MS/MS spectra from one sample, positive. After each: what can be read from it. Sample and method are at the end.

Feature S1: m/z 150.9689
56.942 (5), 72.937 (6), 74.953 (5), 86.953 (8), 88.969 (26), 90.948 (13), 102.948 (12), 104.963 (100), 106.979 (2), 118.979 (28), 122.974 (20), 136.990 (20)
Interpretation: Reads as inorganic or metal-containing ion. Eluted at 25.8 min.

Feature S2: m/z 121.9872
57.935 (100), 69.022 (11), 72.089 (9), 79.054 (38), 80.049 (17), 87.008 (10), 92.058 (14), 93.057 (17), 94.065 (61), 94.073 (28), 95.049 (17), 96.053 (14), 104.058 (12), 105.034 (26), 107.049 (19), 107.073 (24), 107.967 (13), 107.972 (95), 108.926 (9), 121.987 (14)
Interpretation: Reads as inorganic or metal-containing ion. A better scan would help confirm this. Eluted at 25.8 min.

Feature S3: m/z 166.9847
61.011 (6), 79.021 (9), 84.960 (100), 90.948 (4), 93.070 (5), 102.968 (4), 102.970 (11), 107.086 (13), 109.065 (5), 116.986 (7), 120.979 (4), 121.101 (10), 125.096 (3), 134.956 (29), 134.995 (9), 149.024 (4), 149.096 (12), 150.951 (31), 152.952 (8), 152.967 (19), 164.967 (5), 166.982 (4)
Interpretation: Reads as inorganic or metal-containing ion. Eluted at 25.8 min.

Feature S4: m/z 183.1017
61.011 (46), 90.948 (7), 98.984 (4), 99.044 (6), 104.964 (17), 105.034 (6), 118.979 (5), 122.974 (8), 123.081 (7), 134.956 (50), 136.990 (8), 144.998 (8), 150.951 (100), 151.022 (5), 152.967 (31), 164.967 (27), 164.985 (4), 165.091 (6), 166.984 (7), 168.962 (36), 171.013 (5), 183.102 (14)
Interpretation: Ion formula probably C10H15O3+. Some main peaks are unassigned, so the spectrum may be mixed. Eluted at 25.8 min.

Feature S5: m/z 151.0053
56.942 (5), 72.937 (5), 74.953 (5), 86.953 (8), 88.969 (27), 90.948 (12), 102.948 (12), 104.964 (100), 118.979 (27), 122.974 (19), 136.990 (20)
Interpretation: Reads as inorganic or metal-containing ion. Eluted at 25.8 min.

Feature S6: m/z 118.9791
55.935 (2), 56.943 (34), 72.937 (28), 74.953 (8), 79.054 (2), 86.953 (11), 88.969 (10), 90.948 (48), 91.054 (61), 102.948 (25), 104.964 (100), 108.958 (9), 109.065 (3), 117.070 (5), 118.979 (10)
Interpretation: Mass differences fit C2H4 to 90.948, CH2O to 88.969, CH4O to 86.953, C2H6O to 72.937. No confident formula. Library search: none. Eluted at 25.8 min.

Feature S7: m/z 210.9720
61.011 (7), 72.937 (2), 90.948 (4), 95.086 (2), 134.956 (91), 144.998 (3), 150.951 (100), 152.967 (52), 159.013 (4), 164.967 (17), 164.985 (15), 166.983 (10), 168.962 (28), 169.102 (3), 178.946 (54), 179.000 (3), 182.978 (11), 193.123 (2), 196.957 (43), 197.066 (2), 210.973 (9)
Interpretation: Reads as inorganic or metal-containing ion. Eluted at 25.8 min.

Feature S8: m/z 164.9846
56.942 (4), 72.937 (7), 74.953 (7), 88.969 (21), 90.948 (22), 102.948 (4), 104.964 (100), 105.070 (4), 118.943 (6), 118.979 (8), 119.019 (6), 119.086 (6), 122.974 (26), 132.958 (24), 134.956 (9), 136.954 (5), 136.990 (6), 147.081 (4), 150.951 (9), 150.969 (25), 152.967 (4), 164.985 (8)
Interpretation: Reads as iron adduct ion (FeC3H9O4+). Eluted at 25.8 min.

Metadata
MS platform: Q Exactive HF
Method: LC-HRMS Q Exactive HF, positive mode
Material: river surface water
Extract: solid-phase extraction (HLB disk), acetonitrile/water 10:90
Setting: river, Luxembourg monitoring
Project: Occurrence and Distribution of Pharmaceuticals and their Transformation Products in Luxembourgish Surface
